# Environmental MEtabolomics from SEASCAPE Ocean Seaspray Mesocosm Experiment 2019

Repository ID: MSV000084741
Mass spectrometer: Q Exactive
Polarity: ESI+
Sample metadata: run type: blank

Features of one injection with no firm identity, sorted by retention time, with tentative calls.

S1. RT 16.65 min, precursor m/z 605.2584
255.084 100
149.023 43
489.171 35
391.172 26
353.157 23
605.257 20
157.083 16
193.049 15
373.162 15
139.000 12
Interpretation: Ion formula probably C31H41O12+. This scan alone may not settle the call.

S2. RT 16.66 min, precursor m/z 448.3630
135.117 100 C10H15+
195.122 45 C8H19O5+
89.059 37
133.085 28
121.101 22 C9H13+
107.085 22 C8H11+
153.127 19 C10H17O+
95.085 18 C7H11+
109.101 16 C8H13+
191.179 12 C14H23+
Interpretation: C24H50NO6+; most likely C24H46O6 as [M+NH4]+. No structure assigned. Confidence 0.86.

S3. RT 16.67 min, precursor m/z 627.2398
627.240 100 C31H40NaO12+ (precursor)
277.068 72 C12H14NaO6+
375.141 65 C18H24NaO7+
511.157 49 C25H28NaO10+ (loss of C6H12O2)
541.167 18
512.160 14
376.144 12
373.162 11 C19H26NaO6+
278.072 10
305.099 6 C14H18NaO6+
Interpretation: C31H40NaO12+; most likely C31H40O12 as [M+Na]+. No structure assigned. Confidence 0.88.

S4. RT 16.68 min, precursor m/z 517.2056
149.023 100 C8H5O3+
207.065 30 C11H11O4+
293.138 19 C16H21O5+
253.107 17 C13H17O5+
189.054 15 C11H9O3+
382.219 10
383.112 7 C21H19O7+ (loss of C6H14O3)
217.085 7 C13H13O3+
401.123 6 C21H21O8+ (loss of C6H12O2)
235.095 5 C13H15O4+
Interpretation: C27H33O10+; most likely C27H32O10 as [M+H]+. No structure assigned. Confidence 0.85.

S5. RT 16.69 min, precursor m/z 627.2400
375.141 100 C18H24NaO7+
627.240 85 C31H40NaO12+ (precursor)
277.068 53 C12H14NaO6+
376.144 18
511.157 15 C25H28NaO10+ (loss of C6H12O2)
373.162 10 C19H26NaO6+
541.166 10 C26H30NaO11+ (loss of C5H10O)
278.071 7
305.100 6 C14H18NaO6+
512.157 4
Interpretation: C31H40NaO12+; most likely C31H40O12 as [M+Na]+. No structure assigned. Confidence 0.89.

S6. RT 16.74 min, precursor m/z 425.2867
425.287 100 C22H42NaO6+ (precursor)
171.063 37 C6H12NaO4+
173.078 14 C6H14NaO4+
365.266 8 C20H38NaO4+ (loss of C2H4O2)
363.250 3 C20H36NaO4+ (loss of C2H6O2)
Interpretation: C22H42NaO6+; most likely C22H42O6 as [M+Na]+. No structure assigned. Confidence 0.85.

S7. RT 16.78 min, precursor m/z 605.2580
149.023 100 C8H5O3+
193.049 40 C10H9O4+
217.086 35 C13H13O3+
341.065 25 C18H13O7+
189.054 21 C11H9O3+
385.091 14 C20H17O8+
255.086 11 C12H15O6+
427.138 10 C23H23O8+ (loss of C8H18O4)
207.065 9 C11H11O4+
323.148 8 C17H23O6+
Interpretation: C31H41O12+; most likely C31H40O12 as [M+H]+. No structure assigned. Confidence 0.88.

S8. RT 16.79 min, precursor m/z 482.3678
57.033 100 C3H5O+
157.122 97 C9H17O2+
115.075 69 C6H11O2+
99.080 48 C6H11O+
59.049 36 C3H7O+
291.155 29
81.069 26 C6H9+
214.104 19
117.090 16 C6H13O2+
97.064 16 C6H9O+
Interpretation: C24H52NO8+; most likely C24H48O8 as [M+NH4]+. No structure assigned. Confidence 0.87.
Structure candidates for C24H48O8 [M+NH4]+, most likely first: C=CCOCC(C)OCC(C)OCC(C)OCC(C)OCC(C)OCC(C)OCC(C)O (in silico), p=0.22; other, p=0.78

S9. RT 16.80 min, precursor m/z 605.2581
149.023 100 C8H5O3+
193.049 40 C10H9O4+
217.086 34 C13H13O3+
341.065 26 C18H13O7+
189.054 19 C11H9O3+
385.091 14 C20H17O8+
255.086 11 C12H15O6+
207.065 9 C11H11O4+
427.138 8 C23H23O8+ (loss of C8H18O4)
323.149 7 C17H23O6+
Interpretation: C31H41O12+; most likely C31H40O12 as [M+H]+. No structure assigned. Confidence 0.88.

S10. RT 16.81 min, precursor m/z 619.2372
149.023 100 C8H5O3+
293.138 38 C16H21O5+
269.065 33 C12H13O7+
189.054 32 C11H9O3+
253.107 29 C13H17O5+
309.096 27 C15H17O7+
383.112 15 C21H19O7+
193.049 14 C10H9O4+
217.085 12 C13H13O3+
207.065 10 C11H11O4+
Interpretation: Ion formula probably C31H39O13+. Confidence 0.53.

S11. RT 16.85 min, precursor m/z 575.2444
575.245 100 C28H40NaO11+ (precursor)
321.169 31 C18H25O5+
489.172 29 C23H30NaO10+ (loss of C5H10O)
459.161 26 C22H28NaO9+ (loss of C6H12O2)
214.105 26
391.172 21 C19H28NaO7+ (loss of C9H12O4)
383.222 21
351.180 17 C19H27O6+
253.106 16 C13H17O5+
384.225 16 C22H33NaO4+•
Interpretation: C28H40NaO11+; most likely C28H40O11 as [M+Na]+. No structure assigned. This scan alone may not settle the call. Confidence 0.85.

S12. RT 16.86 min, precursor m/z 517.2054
149.023 100 C8H5O3+
235.096 17 C13H15O4+
383.112 14 C21H19O7+ (loss of C6H14O3)
217.085 11 C13H13O3+
401.122 11 C21H21O8+ (loss of C6H12O2)
189.054 10 C11H9O3+
59.049 8 C3H7O+
207.065 7 C11H11O4+
69.069 6 C5H9+
441.153 5 C24H25O8+ (loss of C3H8O2)
Interpretation: C27H33O10+; most likely C27H32O10 as [M+H]+. No structure assigned. Confidence 0.73.

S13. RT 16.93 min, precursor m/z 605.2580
149.023 100 C8H5O3+
193.048 31 C10H9O4+
341.064 28 C18H13O7+
217.086 25 C13H13O3+
427.138 17 C23H23O8+ (loss of C8H18O4)
255.085 14
385.089 13
235.095 11 C13H15O4+
189.053 10
214.104 9
Interpretation: C31H41O12+; most likely C31H40O12 as [M+H]+. No structure assigned. Confidence 0.85.

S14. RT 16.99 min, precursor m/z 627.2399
511.156 100 C25H28NaO10+ (loss of C6H12O2)
627.240 92 C31H40NaO12+ (precursor)
305.100 15 C14H18NaO6+
403.173 11
149.023 10 C8H5O3+
193.048 7
512.155 7
277.066 6
323.146 6 C15H24NaO6+
345.130 6 C17H22NaO6+
Interpretation: C31H40NaO12+; most likely C31H40O12 as [M+Na]+. No structure assigned. Confidence 0.74.

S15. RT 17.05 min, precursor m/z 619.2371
149.023 100 C8H5O3+
383.112 22 C21H19O7+
217.086 18 C13H13O3+
401.122 17 C21H21O8+
269.065 11 C12H13O7+
427.139 10 C23H23O8+ (loss of C8H16O5)
189.054 10 C11H9O3+
235.096 7 C13H15O4+
193.049 5 C10H9O4+
69.070 5 C5H9+
Interpretation: Ion formula probably C31H39O13+. Confidence 0.76.

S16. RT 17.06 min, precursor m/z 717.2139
149.023 100 C8H5O3+
265.107 87 C14H17O5+
207.065 63 C11H11O4+
189.054 11 C11H9O3+
305.099 6 C14H18NaO6+
161.059 5 C10H9O2+
247.096 5 C14H15O4+
Interpretation: Ion formula probably C36H38NaO14+. Confidence 0.66.
Structure candidates for C36H38O14 [M+Na]+, most likely first: CC(O)COC(=O)c1ccc(C(=O)OCC(C)OC(=O)c2ccc(C(=O)OCC(C)OC(=O)c3ccc(C(=O)OCC(C)O)cc3)cc2)cc1, p=0.13; CC(O)COC(=O)c1ccccc1C(=O)OCC(C)OC(=O)c1ccccc1C(=O)OC(C)COC(=O)c1ccccc1C(=O)OCC(C)O (in silico), p=0.06; CC(O)COC(=O)c1ccccc1C(=O)OC(C)COC(=O)c1ccccc1C(=O)OCC(C)OC(=O)c1ccccc1C(=O)OCC(C)O (in silico), p=0.03; other, p=0.78

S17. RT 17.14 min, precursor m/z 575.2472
225.073 100 C9H14NaO5+
575.246 83 C28H40NaO11+ (precursor)
323.146 65 C15H24NaO6+
373.162 42 C19H26NaO6+
489.174 31
391.173 20
149.023 12 C8H5O3+
176.107 11
214.104 10
139.000 8 C4H4NaO4+
Interpretation: Ion formula probably C28H40NaO11+. Confidence 0.53.

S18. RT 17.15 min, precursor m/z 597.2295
597.230 100 C30H38NaO11+ (precursor)
511.156 29 C25H28NaO10+ (loss of C5H10O)
512.160 6
214.104 5
475.227 2
149.022 2 C8H5O3+
391.173 2 C19H28NaO7+
139.073 2 C6H12NaO2+
120.135 2
83.009 1
Interpretation: Ion formula probably C30H38NaO11+. Confidence 0.81.

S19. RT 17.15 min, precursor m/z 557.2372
149.023 100 C8H5O3+
217.086 39 C13H13O3+
341.065 29 C18H13O7+
193.049 28 C10H9O4+
253.107 26 C13H17O5+
199.075 18 C13H11O2+
261.112 12 C15H17O4+
385.091 12 C20H17O8+ (loss of C10H20O2)
69.070 8 C5H9+
279.122 8 C15H19O5+
Interpretation: Ion formula probably C30H37O10+. Confidence 0.57.

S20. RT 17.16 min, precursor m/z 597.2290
597.230 100 C30H38NaO11+ (precursor)
511.156 29 C25H28NaO10+ (loss of C5H10O)
512.160 7
539.185 3
293.137 3 C16H21O5+
214.104 2
425.086 2
475.228 1
228.121 1
253.106 1 C13H17O5+
Interpretation: Ion formula probably C30H38NaO11+. This scan alone may not settle the call. Confidence 0.79.

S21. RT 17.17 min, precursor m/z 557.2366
149.023 100 C8H5O3+
217.086 38 C13H13O3+
341.065 28 C18H13O7+
193.049 28 C10H9O4+
253.107 25 C13H17O5+
199.075 16 C13H11O2+
385.091 11 C20H17O8+ (loss of C10H20O2)
261.112 11 C15H17O4+
69.070 8 C5H9+
279.122 8 C15H19O5+
Interpretation: Ion formula probably C30H37O10+. Confidence 0.57.

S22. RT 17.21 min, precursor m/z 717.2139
207.065 100 C11H11O4+
149.023 81 C8H5O3+
265.106 45 C14H17O5+
305.098 5 C14H18NaO6+
189.053 5 C11H9O3+
Interpretation: Ion formula probably C36H38NaO14+. Confidence 0.66.
Structure candidates for C36H38O14 [M+Na]+, most likely first: CC(O)COC(=O)c1ccc(C(=O)OCC(C)OC(=O)c2ccc(C(=O)OCC(C)OC(=O)c3ccc(C(=O)OCC(C)O)cc3)cc2)cc1, p=0.13; CC(O)COC(=O)c1ccccc1C(=O)OCC(C)OC(=O)c1ccccc1C(=O)OC(C)COC(=O)c1ccccc1C(=O)OCC(C)O (in silico), p=0.06; CC(O)COC(=O)c1ccccc1C(=O)OC(C)COC(=O)c1ccccc1C(=O)OCC(C)OC(=O)c1ccccc1C(=O)OCC(C)O (in silico), p=0.03; other, p=0.78

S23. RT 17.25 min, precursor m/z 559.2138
559.213 100 C27H36NaO11+ (precursor)
473.141 38 C22H26NaO10+ (loss of C5H10O)
375.141 21 C18H24NaO7+ (loss of C9H12O4)
335.148 20 C18H23O6+
149.023 13 C8H5O3+
257.078 9 C13H14NaO4+
217.085 9 C13H13O3+
459.163 8
249.074 8 C13H13O5+
321.168 7 C18H25O5+
Interpretation: C27H36NaO11+; most likely C27H36O11 as [M+Na]+. No structure assigned. Confidence 0.86.

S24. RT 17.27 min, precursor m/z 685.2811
569.198 100 C28H34NaO11+ (loss of C6H12O2)
685.280 31 C34H46NaO13+ (precursor)
453.115 28 C22H22NaO9+
403.172 25 C20H28NaO7+
305.099 18 C14H18NaO6+
149.023 10 C8H5O3+
Interpretation: Ion formula probably C34H46NaO13+. Confidence 0.69.

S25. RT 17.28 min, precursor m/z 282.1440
236.102 100 C11H14N3O3+ (loss of C2H6O)
208.071 15 C9H10N3O3+ (loss of C4H10O)
190.061 14
218.092 6 C11H12N3O2+ (loss of C2H8O2)
Interpretation: Tentatively CCOC(=O)C(=CNc1cc(C)nn1C)C(=O)OCC (C13H19N3O4, [M+H]+). Confidence 0.52.
Structure candidates for C13H19N3O4 [M+H]+, most likely first: CCOC(=O)C(=CNc1cc(C)nn1C)C(=O)OCC, p=0.52; CCOC(=O)C(=CNc1ccnn1CC)C(=O)OCC, p=0.06; CCOC(=O)Nc1cc(NC(=O)OCC)c(C)nc1C, p=0.05; other, p=0.37

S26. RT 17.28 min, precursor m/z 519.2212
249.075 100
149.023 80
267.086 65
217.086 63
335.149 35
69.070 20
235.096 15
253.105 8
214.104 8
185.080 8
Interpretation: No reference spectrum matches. Formula: undetermined. Small ions: 69.070 C5H9+.

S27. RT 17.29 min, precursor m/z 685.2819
569.198 100 C28H34NaO11+ (loss of C6H12O2)
403.172 37 C20H28NaO7+
453.116 31 C22H22NaO9+
685.282 31 C34H46NaO13+ (precursor)
305.099 25 C14H18NaO6+
149.023 16 C8H5O3+
193.049 8 C10H9O4+
207.066 5 C11H11O4+
632.001 4
Interpretation: Ion formula probably C34H46NaO13+. Confidence 0.69.

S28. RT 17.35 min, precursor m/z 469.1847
149.023 100 C8H5O3+
217.086 37 C13H13O3+
69.070 12 C5H9+
235.096 8 C13H15O4+
150.026 8
383.112 7 C21H19O7+ (loss of C5H10O)
401.122 6 C21H21O8+ (loss of C5H8)
218.089 5
Interpretation: Ion formula probably C26H29O8+. Confidence 0.58.

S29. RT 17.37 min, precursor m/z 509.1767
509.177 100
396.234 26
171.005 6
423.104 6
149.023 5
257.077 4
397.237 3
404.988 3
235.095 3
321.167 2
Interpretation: Ion formula probably C26H30NaO9+.

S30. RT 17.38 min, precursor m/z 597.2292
597.230 100 C30H38NaO11+ (precursor)
511.156 18 C25H28NaO10+ (loss of C5H10O)
321.169 9 C18H25O5+
512.159 6
323.148 5 C17H23O6+
277.068 4 C12H14NaO6+
253.107 4 C13H17O5+
345.130 4 C17H22NaO6+
217.085 3 C13H13O3+
149.023 3 C8H5O3+
Interpretation: C30H38NaO11+; most likely C30H38O11 as [M+Na]+. No structure assigned. Another ion of the same compound would help confirm this. Confidence 0.86.
